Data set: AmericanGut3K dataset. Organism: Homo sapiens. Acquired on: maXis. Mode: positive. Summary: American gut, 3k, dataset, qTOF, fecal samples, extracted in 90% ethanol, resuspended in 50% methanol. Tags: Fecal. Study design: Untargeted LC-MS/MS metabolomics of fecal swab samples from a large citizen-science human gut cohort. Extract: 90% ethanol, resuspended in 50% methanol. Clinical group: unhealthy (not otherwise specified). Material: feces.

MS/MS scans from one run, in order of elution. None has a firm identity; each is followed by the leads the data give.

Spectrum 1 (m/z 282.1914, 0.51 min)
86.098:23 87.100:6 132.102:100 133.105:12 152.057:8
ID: Ion C12H28NO6+, likely [M+H]+ of C12H27NO6; structure open. A better scan would help confirm this. Confidence 0.71.
Peak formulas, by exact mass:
- 132.102: C6H14NO2+
Possible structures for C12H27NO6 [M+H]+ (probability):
- OCCOCCOCCOCCN(CCO)CCO, p=0.12
- OCCOCCNCCOCCOCCOCCO, p=0.04
- other, p=0.84

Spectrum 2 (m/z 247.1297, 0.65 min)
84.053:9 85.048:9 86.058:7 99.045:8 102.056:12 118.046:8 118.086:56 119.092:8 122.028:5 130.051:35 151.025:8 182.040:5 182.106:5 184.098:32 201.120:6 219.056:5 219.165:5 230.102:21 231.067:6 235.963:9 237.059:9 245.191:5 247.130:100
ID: The ion is C10H19N2O5+. A better scan would help confirm this.

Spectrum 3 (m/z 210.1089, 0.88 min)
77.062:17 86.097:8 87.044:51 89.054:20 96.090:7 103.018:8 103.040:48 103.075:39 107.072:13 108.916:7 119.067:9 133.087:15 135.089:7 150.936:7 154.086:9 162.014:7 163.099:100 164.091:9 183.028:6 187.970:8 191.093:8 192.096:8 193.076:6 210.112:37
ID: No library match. No confident formula. Small ions: 87.044 C4H7O2+, 86.097 C5H12N+.

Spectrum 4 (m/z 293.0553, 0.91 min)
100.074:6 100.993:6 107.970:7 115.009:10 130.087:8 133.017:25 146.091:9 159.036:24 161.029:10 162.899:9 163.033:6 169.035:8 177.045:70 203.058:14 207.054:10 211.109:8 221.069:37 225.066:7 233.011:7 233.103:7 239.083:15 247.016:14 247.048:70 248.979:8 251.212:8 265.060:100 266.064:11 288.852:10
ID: Reads as metal adduct ion. Confidence 0.55.

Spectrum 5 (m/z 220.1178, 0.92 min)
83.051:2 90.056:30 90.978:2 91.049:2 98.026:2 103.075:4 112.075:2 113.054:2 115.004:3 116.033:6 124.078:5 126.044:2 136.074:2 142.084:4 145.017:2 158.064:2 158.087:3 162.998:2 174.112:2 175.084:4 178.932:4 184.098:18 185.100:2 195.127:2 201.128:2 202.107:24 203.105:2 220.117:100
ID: Tentatively pantothenic acid, CC(C)(CO)C(O)C(=O)NCCC(=O)O (C9H17NO5, [M+H]+). A better scan would help confirm this. Confidence 0.53.
Peak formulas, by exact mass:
- 90.056: C3H8NO2+
- 103.075: C5H11O2+
- 112.075: C6H10NO+
- 174.112: C8H16NO3+
- 184.098: C9H14NO3+
- 202.107: C9H16NO4+
- 220.117: C9H18NO5+ (precursor)
Possible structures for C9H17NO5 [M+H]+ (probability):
- pantothenic acid, CC(C)(CO)C(O)C(=O)NCCC(=O)O, p=0.53
- other, p=0.47

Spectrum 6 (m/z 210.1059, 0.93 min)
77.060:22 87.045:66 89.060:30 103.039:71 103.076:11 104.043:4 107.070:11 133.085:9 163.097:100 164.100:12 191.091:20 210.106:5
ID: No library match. No confident formula.

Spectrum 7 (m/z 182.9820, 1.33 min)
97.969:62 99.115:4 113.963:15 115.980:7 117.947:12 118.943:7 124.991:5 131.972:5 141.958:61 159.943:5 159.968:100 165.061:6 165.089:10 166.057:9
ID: Reads as inorganic or metal-containing ion. Confidence 0.80.

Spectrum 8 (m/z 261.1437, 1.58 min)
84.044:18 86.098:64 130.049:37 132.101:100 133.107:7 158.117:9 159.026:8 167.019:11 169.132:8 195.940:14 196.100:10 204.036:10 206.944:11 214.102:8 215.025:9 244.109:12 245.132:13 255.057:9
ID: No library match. No confident formula. Precursor loses C5H7NO3 to 132.101. Small ions: 130.049 C5H8NO3+, 84.044 C4H6NO+. Commonly read as 84.044 (glutamate or glutamine fragment), though other structures fit.

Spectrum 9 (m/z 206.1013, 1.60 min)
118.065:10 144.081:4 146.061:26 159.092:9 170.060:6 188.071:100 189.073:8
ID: Tentatively Tryptophan, NC(Cc1c[nH]c2ccccc12)C(=O)O (C11H12N2O2, [M+H]+). What was isolated is the M+1 isotope of that ion. Confidence 0.57.

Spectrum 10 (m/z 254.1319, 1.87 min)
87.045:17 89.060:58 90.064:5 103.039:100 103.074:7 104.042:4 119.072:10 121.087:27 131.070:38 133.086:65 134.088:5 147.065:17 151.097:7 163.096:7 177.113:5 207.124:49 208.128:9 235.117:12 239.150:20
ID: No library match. No confident formula.

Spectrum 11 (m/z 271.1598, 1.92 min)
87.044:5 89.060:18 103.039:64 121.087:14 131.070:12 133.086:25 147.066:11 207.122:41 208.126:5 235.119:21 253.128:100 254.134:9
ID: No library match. No confident formula. Small ions: 121.087 C5H13O3+.

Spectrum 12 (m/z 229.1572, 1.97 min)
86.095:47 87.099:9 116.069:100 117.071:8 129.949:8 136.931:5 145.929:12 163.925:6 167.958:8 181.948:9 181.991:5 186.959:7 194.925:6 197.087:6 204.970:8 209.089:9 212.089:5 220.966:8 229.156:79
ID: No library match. No confident formula.

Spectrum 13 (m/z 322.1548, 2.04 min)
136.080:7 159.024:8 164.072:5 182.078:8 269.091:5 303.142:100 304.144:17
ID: Ion formula probably C19H20N3O2+. A better scan would help confirm this.

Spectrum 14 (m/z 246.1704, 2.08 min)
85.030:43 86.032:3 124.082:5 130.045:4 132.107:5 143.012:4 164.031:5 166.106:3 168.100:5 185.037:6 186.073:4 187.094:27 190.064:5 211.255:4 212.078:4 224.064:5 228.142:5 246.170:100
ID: The ion is C12H24NO4+.

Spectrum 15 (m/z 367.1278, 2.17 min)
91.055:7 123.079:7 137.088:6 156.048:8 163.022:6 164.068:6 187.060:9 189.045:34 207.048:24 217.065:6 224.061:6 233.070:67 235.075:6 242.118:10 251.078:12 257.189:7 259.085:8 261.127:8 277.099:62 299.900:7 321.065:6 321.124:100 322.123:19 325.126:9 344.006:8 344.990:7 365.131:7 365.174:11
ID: Ion C20H19N2O5+, likely [M+H]+ of C20H18N2O5; structure open. A better scan would help confirm this. Confidence 0.73.
Peak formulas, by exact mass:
- 91.055: C7H7+
- 187.060: C8H11O5+
- 217.065: C16H9O+
- 233.070: C15H9N2O+
- 242.118: C15H16NO2+
- 251.078: C12H13NO5+•
- 259.085: C17H11N2O+
- 261.127: C19H17O+
- 321.124: C19H17N2O3+

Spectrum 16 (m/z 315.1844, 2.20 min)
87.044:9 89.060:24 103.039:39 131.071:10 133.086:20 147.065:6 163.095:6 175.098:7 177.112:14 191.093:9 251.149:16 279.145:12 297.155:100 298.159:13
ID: Probably not a sample metabolite as such: magnesium adduct ion, MgC15H31O3S+. Confidence 0.50.

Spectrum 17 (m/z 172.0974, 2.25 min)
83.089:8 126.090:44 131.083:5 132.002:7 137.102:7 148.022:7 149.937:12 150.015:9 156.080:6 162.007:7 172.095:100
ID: Ion formula probably C8H14NO3+.

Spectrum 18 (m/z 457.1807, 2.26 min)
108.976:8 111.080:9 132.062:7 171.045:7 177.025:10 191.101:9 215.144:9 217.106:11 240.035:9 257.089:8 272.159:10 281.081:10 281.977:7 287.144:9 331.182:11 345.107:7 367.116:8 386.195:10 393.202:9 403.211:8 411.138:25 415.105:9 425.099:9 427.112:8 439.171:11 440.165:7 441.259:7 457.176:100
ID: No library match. No confident formula. Precursor loses H2O to 439.171, C2H6O to 411.138.

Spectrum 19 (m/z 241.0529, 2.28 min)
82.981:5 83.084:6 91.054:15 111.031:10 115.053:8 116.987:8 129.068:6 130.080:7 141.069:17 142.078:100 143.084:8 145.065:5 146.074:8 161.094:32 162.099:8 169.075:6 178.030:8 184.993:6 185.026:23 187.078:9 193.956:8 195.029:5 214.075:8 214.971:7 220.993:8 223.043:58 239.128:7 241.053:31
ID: Ion formula probably C11H13O4S+. Confidence 0.60.
Peak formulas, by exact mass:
- 91.054: C7H7+
- 115.053: C9H7+
- 141.069: C11H9+
- 142.078: C11H10+•
- 143.084: C11H11+
- 145.065: C10H9O+
- 185.026: C8H9O3S+
- 223.043: C11H11O3S+
- 241.053: C11H13O4S+ (precursor)
